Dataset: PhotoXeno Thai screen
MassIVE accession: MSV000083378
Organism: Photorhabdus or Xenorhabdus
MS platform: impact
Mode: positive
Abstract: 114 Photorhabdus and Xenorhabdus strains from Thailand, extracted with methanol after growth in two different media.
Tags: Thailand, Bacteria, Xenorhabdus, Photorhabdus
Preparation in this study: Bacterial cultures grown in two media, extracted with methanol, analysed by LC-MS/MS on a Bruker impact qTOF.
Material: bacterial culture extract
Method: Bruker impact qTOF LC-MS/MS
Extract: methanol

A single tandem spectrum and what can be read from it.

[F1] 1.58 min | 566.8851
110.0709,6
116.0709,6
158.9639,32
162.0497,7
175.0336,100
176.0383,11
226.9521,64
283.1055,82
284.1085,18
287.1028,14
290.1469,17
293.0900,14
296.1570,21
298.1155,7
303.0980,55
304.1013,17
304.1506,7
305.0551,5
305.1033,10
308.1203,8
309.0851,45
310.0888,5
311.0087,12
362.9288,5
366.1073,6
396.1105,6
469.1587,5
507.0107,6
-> Likely inorganic or metal-containing ion. A better scan would help confirm this.
